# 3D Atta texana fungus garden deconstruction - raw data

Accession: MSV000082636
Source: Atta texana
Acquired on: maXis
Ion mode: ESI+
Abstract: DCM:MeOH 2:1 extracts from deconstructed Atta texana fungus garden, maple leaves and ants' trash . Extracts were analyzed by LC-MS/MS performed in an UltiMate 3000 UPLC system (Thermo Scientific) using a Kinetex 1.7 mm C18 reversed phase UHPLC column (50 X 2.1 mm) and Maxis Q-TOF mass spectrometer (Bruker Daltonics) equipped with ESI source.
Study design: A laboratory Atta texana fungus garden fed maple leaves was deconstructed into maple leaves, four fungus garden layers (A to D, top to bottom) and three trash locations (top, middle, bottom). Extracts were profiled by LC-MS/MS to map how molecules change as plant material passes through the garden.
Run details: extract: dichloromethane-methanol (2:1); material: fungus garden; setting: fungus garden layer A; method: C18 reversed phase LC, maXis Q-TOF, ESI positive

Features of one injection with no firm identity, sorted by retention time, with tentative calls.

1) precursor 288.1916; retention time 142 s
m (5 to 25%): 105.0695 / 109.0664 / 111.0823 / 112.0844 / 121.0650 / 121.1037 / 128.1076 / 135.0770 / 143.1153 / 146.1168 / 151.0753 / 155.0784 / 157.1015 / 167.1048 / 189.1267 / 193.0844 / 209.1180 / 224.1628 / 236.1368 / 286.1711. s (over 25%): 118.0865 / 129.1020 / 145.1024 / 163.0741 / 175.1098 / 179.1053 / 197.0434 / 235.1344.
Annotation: By mass alone: 128.1076 C7H14NO+, 118.0865 C5H12NO2+, 105.0695 C8H9+. No formula scored well. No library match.

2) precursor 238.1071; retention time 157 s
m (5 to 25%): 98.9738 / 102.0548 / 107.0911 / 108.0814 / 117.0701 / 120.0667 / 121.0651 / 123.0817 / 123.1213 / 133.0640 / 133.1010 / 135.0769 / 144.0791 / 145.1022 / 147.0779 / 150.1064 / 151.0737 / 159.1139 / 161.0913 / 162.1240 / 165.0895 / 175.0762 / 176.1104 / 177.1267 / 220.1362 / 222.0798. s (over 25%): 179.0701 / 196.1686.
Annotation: Best ion formula, uncertain: C12H16NO4+. Much of the strong signal is not assigned to this ion.

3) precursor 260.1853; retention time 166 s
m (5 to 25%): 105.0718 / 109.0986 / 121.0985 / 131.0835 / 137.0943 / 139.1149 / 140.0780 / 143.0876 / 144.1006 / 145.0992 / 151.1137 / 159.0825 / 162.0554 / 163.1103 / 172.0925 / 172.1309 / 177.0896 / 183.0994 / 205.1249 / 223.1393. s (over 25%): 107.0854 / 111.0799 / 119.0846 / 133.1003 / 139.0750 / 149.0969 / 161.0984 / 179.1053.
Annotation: Ion formula C13H26NO4+; adduct and structure open. Much of the strong signal is not assigned to this ion.

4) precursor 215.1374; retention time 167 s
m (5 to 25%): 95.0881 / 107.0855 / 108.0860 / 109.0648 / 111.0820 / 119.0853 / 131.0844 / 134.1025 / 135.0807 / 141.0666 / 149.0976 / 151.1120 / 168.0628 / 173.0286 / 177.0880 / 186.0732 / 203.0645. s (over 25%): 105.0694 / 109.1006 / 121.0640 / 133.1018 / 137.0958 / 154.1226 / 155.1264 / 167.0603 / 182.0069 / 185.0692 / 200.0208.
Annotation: By mass alone: 154.1226 C9H16NO+, 109.1006 C8H13+, 109.0648 C7H9O+, 107.0855 C8H11+. No formula scored well. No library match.

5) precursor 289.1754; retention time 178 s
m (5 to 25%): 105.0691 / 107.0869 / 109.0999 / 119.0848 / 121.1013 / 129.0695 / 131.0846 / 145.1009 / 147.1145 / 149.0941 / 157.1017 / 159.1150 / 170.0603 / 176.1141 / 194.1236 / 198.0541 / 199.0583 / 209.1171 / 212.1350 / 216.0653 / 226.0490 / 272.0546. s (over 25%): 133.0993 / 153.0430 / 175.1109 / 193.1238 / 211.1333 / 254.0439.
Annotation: Best ion formula, uncertain: C13H25N2O5+. The call may need more than this one scan.

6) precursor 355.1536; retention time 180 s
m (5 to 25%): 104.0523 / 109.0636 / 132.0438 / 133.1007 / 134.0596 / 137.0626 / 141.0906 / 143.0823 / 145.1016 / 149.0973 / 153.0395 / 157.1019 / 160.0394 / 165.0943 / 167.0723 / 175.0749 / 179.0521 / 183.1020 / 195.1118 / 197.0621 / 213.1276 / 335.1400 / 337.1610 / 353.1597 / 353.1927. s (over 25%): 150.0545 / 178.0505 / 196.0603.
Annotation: No formula scored well. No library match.

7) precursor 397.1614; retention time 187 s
w (up to 5%): 116.0704 [C5H10NO2+] / 120.0816 [C8H10N+] / 125.0589 / 133.1010 / 135.1174 / 136.0397 [C7H6NO2+] / 145.1001 / 148.0770 / 159.1154 / 161.0952 / 171.1183 / 173.0962 / 181.0841 / 202.1275 / 231.0468 / 239.0734 / 377.1594. m (5 to 25%): 174.0540 [C10H8NO2+] / 192.0649 [C10H10NO3+] / 203.0538 / 221.0648 / 230.0438 / 333.1447 [C17H21N2O5+ (loss of CH2O2 + H2O)] / 379.1739 / 395.1685. s (over 25%): 202.0493 [C11H8NO3+] / 220.0601 [C11H10NO4+] / 238.0715 [C11H12NO5+].
Annotation: Best ion formula, uncertain: C18H25N2O8+. Confidence 0.60.

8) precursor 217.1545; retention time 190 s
m (5 to 25%): 97.0680 / 99.0480 / 103.0576 / 117.0685 / 119.0862 [C9H11+ (loss of CH10N2O3)] / 124.1112 [C8H14N+ (loss of C2H7NO3)] / 125.0942 / 129.0691 / 131.0853 / 131.1062 [C7H15O2+ (loss of C3H6N2O)] / 143.0845 / 143.1270 / 144.0929 / 145.0975 / 159.0750 / 168.1015 [C9H14NO2+ (loss of CH7NO)] / 173.1319 / 175.1100 / 187.1198 / 201.1604 / 217.1583. s (over 25%): 95.0831 / 105.0709 / 107.0843 / 114.1274 [C7H16N+] / 133.1003 / 142.1220 [C8H16NO+ (loss of C2H5NO2)] / 157.1212 [C9H17O2+ (loss of CH4N2O)].
Annotation: Ion C10H21N2O3+, likely [M+H]+ of C10H20N2O3; structure open. Confidence 0.78.
Candidates for C10H20N2O3 [M+H]+, with the chance of each: NCCCCCCCC(=O)NCC(=O)O (in silico) (8%); none of these (92%)

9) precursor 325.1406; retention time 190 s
w (up to 5%): 152.0358 / 153.0409 / 164.1070 / 307.1525 / 323.1438. m (5 to 25%): 190.0853 [C11H12NO2+] / 209.0996. s (over 25%): 208.0964 [C11H14NO3+].
Annotation: Best ion formula, uncertain: C15H21N2O6+. Confidence 0.77.
Candidates for C15H20N2O6 [M+H]+, with the chance of each: CC(NC(=O)C(Nc1cc(C(=O)O)ccc1O)C(C)C)C(=O)O (in silico) (17%); none of these (83%)

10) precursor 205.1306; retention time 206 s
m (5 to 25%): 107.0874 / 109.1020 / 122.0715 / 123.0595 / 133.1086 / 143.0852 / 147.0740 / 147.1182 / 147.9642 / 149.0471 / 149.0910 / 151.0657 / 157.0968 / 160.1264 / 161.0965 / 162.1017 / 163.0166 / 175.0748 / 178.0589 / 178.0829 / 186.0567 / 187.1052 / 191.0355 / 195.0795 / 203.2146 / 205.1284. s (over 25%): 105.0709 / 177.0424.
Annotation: By mass alone: 162.1017 C9H12N3+. No formula scored well. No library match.

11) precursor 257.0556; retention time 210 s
w (up to 5%): 159.0840 / 184.0378 / 184.0590 / 201.0667 / 202.0500 / 211.0502 / 213.0641 / 231.0492. m (5 to 25%): 183.0537 / 185.0723 / 230.0472. s (over 25%): 229.0609 [C12H9N2O3+ (loss of CO)] / 257.0558 [C13H9N2O4+ (precursor)].
Annotation: Ion C13H9N2O4+, likely [M+H]+ of C13H8N2O4; structure open. Confidence 0.85.
Candidates for C13H8N2O4 [M+H]+, with the chance of each: 8-amino-7-oxophenoxazine-2-carboxylic acid, Nc1cc2nc3cc(C(=O)O)ccc3oc-2cc1=O (in silico) (10%); 8-amino-7-oxophenoxazine-3-carboxylic acid, Nc1cc2nc3ccc(C(=O)O)cc3oc-2cc1=O (4%); Phenacein, O=C(O)c1cc(=O)cc2[nH]c3c(O)cccc3nc1-2 (3%); none of these (83%)

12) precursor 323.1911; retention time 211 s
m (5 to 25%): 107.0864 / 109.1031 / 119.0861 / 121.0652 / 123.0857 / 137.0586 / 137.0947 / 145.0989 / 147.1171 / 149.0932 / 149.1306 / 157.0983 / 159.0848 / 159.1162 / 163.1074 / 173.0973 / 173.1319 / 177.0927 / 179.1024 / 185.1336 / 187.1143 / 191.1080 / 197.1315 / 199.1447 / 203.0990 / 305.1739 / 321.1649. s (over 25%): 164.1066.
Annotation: By mass alone: 163.1074 C6H15N2O3+, 121.0652 C8H9O+, 119.0861 C9H11+. No formula scored well. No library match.

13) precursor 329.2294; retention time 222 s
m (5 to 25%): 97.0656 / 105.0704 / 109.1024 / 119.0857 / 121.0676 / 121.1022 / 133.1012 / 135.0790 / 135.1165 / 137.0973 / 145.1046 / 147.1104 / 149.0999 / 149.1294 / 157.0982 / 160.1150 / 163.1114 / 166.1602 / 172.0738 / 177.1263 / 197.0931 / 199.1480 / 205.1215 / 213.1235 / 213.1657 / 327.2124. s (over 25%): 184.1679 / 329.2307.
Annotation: By mass alone: 135.1165 C10H15+, 119.0857 C9H11+, 105.0704 C8H9+. No formula scored well. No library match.

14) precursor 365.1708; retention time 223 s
w (up to 5%): 116.0714 / 167.0527 / 181.0679 / 363.1754. m (5 to 25%): 180.0654 [C9H10NO3+] / 223.1148. s (over 25%): 166.0503 [C8H8NO3+] / 222.1119 [C12H16NO3+].
Annotation: Ion C18H25N2O6+, likely [M+H]+ of C18H24N2O6; structure open. Likely class: Carboxylic acids and derivatives. Confidence 0.77.

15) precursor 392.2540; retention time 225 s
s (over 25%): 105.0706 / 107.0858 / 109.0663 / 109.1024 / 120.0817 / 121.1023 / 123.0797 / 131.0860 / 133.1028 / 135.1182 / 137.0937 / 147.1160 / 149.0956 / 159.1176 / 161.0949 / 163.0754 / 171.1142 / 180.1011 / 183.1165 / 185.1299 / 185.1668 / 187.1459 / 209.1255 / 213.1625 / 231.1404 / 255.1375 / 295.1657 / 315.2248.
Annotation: By mass alone: 147.1160 C11H15+, 131.0860 C10H11+, 107.0858 C8H11+, 105.0706 C8H9+. No formula scored well. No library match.

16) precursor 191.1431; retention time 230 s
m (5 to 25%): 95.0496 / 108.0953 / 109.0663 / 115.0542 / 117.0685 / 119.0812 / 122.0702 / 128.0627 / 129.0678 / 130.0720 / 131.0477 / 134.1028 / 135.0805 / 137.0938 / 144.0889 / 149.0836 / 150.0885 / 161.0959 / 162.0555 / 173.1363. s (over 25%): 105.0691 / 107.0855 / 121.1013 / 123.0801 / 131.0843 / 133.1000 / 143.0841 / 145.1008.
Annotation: Ion C13H19O+, likely [M+H]+ of C13H18O; structure open.

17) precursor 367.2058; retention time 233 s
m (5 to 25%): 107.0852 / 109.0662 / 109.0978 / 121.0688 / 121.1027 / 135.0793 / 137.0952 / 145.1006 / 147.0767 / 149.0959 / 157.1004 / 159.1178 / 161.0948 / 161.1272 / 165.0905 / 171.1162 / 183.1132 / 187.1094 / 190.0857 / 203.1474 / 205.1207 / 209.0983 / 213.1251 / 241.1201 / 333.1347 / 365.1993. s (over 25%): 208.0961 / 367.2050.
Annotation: By mass alone: 171.1162 C13H15+, 157.1004 C12H13+, 107.0852 C8H11+. No formula scored well. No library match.

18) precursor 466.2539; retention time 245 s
m (5 to 25%): 119.0865 / 121.1018 [C9H13+] / 133.1019 / 135.0778 / 137.0590 [C8H9O2+] / 139.1111 [C9H15O+] / 145.1024 / 153.0949 / 159.1166 [C12H15+] / 165.0925 / 173.0980 / 173.1316 [C13H17+] / 187.1122 [C13H15O+] / 189.1266 [C13H17O+] / 199.1094 / 203.1457 / 209.0990 / 213.1617 / 215.1050 / 223.1449 [C12H19N2O2+] / 229.1170 [C10H17N2O4+] / 231.1411 / 309.1663 [C12H25N2O7+] / 424.3076 / 463.2292 / 464.2963. s (over 25%): 136.0621 [C7H8N2O+•] / 208.0971 [C11H14NO3+].
Annotation: Best ion formula, uncertain: C23H36N3O7+. Confidence 0.60.

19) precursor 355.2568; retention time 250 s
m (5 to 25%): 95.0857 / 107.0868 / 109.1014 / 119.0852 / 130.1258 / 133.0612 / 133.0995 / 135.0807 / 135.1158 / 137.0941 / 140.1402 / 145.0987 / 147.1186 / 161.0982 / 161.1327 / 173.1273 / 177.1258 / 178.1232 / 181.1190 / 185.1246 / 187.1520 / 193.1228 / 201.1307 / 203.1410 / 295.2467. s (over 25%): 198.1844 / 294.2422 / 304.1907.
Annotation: By mass alone: 135.0807 C9H11O+, 119.0852 C9H11+, 109.1014 C8H13+, 95.0857 C7H11+. No formula scored well. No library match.
